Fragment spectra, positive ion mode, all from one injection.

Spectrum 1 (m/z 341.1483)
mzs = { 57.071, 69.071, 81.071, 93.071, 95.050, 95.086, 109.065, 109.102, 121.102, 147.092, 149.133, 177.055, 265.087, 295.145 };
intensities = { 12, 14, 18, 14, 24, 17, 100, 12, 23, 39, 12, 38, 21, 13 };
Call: Precursor loses CH2O2 to 295.145. Small ions: 147.092 C9H11N2+, 109.065 C7H9O+, 95.050 C6H7O+. Ranked ion formulas (unconfirmed): C19H21N2O4+ (96% of fragment height). Observed at 12.5 min.

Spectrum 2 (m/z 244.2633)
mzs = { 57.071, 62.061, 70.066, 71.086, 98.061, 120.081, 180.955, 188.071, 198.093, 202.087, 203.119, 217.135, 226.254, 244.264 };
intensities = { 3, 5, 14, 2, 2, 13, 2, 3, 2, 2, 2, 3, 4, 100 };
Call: Precursor loses H2O to 226.254. Ion C15H34NO+, likely [M+H]+ of C15H33NO; structure open. Observed at 12.5 min.

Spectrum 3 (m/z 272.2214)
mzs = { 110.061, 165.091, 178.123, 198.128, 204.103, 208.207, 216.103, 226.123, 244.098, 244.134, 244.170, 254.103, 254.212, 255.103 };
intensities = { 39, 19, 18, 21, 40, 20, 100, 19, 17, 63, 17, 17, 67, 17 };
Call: Precursor loses H2O to 254.212, CH2O2 + H2O to 208.207. Assigned ions: 254.212 C15H28NO2+, 110.061 C6H8NO+. Ion C15H30NO3+, likely [M+H]+ of C15H29NO3; structure open. Observed at 12.5 min.

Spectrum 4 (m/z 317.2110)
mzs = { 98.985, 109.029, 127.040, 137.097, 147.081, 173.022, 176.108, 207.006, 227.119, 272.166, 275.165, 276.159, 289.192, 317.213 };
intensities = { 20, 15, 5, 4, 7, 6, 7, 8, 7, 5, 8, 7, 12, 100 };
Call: Precursor loses C3H6 to 275.165. Main product ions: 275.165 C17H23O3+, 147.081 C10H11O+, 109.029 C6H5O2+. Ion C20H29O3+, likely [M+H]+ of C20H28O3; structure open. Observed at 12.5 min.

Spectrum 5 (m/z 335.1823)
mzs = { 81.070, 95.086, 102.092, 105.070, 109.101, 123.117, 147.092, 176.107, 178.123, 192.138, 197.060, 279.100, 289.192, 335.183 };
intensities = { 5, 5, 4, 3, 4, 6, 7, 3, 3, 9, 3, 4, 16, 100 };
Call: Tentative composition C17H28NaO5+. The call may need more than this one scan. Observed at 12.6 min.

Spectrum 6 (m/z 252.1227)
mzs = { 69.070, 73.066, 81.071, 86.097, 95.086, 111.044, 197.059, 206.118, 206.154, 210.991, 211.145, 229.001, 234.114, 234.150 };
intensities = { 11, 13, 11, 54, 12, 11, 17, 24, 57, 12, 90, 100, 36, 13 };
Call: Precursor loses H2O to 234.114, CH2O2 to 206.118. Peaks explained: 234.114 C13H16NO3+, 206.118 C12H16NO2+, 111.044 C6H7O2+, 95.086 C7H11+, 86.097 C5H12N+, 73.066 C4H9O+. Ion C13H18NO4+, likely [M+H]+ of C13H17NO4; structure open. Observed at 12.5 min.

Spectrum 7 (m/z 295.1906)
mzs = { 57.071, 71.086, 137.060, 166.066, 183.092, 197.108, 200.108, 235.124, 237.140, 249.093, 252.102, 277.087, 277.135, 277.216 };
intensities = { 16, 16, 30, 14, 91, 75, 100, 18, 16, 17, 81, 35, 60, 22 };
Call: Main product ions: 137.060 C8H9O2+, 71.086 C5H11+. Ion C17H27O4+, likely [M+H]+ of C17H26O4; structure open. Observed at 12.6 min.

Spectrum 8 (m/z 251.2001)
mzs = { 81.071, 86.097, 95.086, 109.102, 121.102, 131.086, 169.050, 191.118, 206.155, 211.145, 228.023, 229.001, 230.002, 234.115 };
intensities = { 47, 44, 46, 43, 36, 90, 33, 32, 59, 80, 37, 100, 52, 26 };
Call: Small ions: 95.086 C7H11+, 86.097 C5H12N+, 81.071 C6H9+. Possible markers: 86.097 (leucine or isoleucine immonium). Observed at 12.5 min.

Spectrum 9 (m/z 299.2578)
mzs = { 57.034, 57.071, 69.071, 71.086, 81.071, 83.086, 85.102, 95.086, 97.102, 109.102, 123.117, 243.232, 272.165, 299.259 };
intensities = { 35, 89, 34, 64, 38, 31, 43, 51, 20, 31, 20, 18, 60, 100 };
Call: Fragments: 95.086 C7H11+, 71.086 C5H11+, 57.071 C4H9+. A weak lead: MG 15:0, C18H36O4, [M+H-H2O]+. (p = 0.50). Observed at 12.5 min.

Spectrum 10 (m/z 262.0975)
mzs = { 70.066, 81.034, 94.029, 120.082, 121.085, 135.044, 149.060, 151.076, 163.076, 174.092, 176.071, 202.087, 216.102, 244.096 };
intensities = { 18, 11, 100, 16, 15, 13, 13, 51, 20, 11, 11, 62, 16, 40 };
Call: Small ions: 120.082 C8H10N+, 94.029 C5H4NO+, 70.066 C4H8N+. Possible markers: 120.082 (phenylalanine immonium), 70.066 (proline immonium). Observed at 12.5 min.

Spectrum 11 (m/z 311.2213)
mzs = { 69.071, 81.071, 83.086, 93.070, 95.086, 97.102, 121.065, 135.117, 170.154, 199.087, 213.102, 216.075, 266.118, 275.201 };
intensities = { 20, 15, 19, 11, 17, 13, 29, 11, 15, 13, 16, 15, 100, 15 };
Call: Precursor loses 2 H2O to 275.201. Tentative composition C18H31O4+. Observed at 12.6 min.

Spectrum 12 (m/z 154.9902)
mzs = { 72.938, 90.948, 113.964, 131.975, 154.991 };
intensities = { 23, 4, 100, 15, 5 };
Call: Likely inorganic or metal-containing ion. (p = 0.80). Observed at 12.5 min.

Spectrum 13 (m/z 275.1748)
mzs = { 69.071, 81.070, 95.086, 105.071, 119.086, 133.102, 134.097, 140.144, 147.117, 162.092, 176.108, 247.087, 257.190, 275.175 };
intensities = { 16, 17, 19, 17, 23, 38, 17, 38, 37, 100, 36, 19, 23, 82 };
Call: Tentative composition C16H23N2O2+. (p = 0.53). Observed at 12.5 min.

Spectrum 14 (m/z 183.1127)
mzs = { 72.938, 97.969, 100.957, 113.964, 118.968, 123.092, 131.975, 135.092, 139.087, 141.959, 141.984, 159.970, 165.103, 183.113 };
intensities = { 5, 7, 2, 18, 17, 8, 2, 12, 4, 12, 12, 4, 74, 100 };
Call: Precursor loses H2O to 165.103, C2H4O2 to 123.092. Tentative composition C9H15N2O2+. (p = 0.71). Observed at 12.5 min.

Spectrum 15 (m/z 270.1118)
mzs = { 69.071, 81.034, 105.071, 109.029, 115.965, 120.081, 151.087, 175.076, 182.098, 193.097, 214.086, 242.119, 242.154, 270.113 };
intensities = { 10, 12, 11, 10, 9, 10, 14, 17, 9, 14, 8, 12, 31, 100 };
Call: Precursor loses CO to 242.119. Tentative composition C16H16NO3+. Another ion of the same compound would help confirm this. (p = 0.52). Observed at 12.5 min.

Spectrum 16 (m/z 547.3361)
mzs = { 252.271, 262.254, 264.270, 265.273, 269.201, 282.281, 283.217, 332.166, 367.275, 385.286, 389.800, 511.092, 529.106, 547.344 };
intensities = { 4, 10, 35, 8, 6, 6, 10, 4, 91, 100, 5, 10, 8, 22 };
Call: Precursor loses C6H10O5 to 385.286, C6H12O6 to 367.275. Ranked ion formulas (unconfirmed): C30H47N2O7+ (72% of fragment height). Observed at 12.5 min.

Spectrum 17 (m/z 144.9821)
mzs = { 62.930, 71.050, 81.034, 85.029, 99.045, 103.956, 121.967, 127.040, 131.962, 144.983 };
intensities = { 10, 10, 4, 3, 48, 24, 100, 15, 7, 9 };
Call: Likely inorganic or metal-containing ion. (p = 0.80). Observed at 12.5 min.

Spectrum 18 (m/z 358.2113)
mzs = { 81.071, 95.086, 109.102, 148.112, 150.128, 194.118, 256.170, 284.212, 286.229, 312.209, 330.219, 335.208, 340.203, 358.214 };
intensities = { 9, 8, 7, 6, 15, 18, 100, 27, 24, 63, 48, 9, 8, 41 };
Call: Precursor loses CO to 330.219, CH2O2 to 312.209, C2H2O3 to 284.212. Small ions: 109.102 C8H13+, 95.086 C7H11+. Ranked ion formulas (unconfirmed): C20H28N3O3+ (71% of fragment height). If right, neutral C20H27N3O3, [M+H]+. Observed at 12.5 min.

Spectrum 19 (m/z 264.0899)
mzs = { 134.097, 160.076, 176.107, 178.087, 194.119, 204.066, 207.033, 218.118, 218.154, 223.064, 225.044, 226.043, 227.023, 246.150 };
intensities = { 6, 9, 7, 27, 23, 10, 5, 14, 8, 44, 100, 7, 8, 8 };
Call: Likely siloxane background ion. (p = 0.95). Observed at 12.5 min.

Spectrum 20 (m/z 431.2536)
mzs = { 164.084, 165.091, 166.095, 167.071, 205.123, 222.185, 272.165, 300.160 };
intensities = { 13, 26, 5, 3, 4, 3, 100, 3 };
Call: Ranked ion formulas (unconfirmed): C24H35N2O5+ (83% of fragment height). If right, neutral C24H34N2O5, [M+H]+. Observed at 12.5 min.

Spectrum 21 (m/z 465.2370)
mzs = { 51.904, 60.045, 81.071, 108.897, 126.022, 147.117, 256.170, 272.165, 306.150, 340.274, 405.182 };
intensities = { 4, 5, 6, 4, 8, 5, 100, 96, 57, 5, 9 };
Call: Small ions: 81.071 C6H9+. Ranked ion formulas (unconfirmed): C27H33N2O5+ (82% of fragment height). Observed at 12.5 min.

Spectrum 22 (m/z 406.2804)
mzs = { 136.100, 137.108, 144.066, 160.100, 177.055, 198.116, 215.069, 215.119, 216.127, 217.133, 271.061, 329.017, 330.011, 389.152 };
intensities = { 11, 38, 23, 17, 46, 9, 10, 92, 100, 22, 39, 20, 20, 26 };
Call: Small ions: 144.066 C6H10NO3+, 137.108 C8H13N2+. Observed at 12.5 min.

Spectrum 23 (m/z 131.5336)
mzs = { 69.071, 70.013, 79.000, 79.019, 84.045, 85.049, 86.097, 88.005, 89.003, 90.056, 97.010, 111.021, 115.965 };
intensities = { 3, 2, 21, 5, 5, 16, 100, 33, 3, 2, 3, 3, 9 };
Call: No confident match or formula. Observed at 12.5 min.

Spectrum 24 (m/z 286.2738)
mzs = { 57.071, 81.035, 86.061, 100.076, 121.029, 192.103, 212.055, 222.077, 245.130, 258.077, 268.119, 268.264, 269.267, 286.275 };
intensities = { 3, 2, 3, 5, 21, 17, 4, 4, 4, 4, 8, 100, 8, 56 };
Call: Precursor loses H2O to 268.264. Ion C17H36NO2+, likely [M+H]+ of C17H35NO2; structure open. (p = 0.82). Observed at 12.5 min.

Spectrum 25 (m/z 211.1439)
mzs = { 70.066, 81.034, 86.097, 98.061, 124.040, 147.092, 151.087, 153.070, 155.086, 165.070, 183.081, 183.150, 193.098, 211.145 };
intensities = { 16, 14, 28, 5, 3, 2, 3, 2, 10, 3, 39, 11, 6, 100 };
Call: Precursor loses CO to 183.150. Fragment formulas: 183.150 C10H19N2O+, 124.040 C6H6NO2+, 98.061 C5H8NO+, 86.097 C5H12N+, 81.034 C5H5O+, 70.066 C4H8N+. Ion C11H19N2O2+, likely [M+H]+ of C11H18N2O2; structure open. (p = 0.89). Observed at 12.5 min.
Structure candidates for C11H18N2O2 [M+H]+, most likely first: Cyclo(proline-leucine), CC(C)CC1NC(=O)C2CCCN2C1=O (0.12) | not listed (0.88)

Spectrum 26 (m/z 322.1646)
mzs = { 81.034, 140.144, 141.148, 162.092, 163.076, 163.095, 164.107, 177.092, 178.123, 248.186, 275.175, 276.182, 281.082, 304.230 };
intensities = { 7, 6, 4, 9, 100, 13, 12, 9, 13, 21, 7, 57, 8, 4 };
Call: Tentative composition C17H24NO5+. Another ion of the same compound would help confirm this. (p = 0.74). Observed at 12.5 min.

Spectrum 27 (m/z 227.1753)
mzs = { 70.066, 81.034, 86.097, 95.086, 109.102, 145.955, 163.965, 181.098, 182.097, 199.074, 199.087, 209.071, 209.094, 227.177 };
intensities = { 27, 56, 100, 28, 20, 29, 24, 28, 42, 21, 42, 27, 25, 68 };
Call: Tentative composition C12H23N2O2+. (p = 0.80). Observed at 12.5 min.
Structure candidates for C12H22N2O2 [M+H]+, most likely first: Cyclo-(Leu-Ile), CCC(C)C1N=C(O)C(CC(C)C)N=C1O (0.13) | Cyclo(L-leucyl-leucyl), CC(C)CC1NC(=O)C(CC(C)C)NC1=O (0.09) | not listed (0.78)

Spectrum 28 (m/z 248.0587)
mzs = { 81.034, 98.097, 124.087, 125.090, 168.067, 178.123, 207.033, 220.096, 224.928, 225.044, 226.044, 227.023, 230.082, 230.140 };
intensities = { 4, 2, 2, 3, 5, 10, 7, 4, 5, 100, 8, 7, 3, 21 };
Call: Likely siloxane background ion. (p = 0.95). Observed at 12.5 min.

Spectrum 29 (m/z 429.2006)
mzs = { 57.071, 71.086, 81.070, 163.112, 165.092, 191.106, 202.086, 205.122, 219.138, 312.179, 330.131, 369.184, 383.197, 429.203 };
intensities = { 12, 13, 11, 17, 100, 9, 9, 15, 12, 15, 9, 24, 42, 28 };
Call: Precursor loses CH2O2 to 383.197. Tentative composition C23H29N2O6+. (p = 0.53). Observed at 12.5 min.

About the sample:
Source given for the study: cereal vinegar sediment (food)
Mass spectrometer: Q Exactive HF-X
Study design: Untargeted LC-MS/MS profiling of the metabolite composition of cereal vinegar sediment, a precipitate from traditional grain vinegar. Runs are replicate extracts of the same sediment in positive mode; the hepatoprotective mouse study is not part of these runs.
This injection: material: cereal vinegar sediment; extract: 80% methanol; method: positive mode, HSS T3, Q Exactive HF-X
Title: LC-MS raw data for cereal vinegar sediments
Tags: cereal vinegar sediment, LC-MS
Accession: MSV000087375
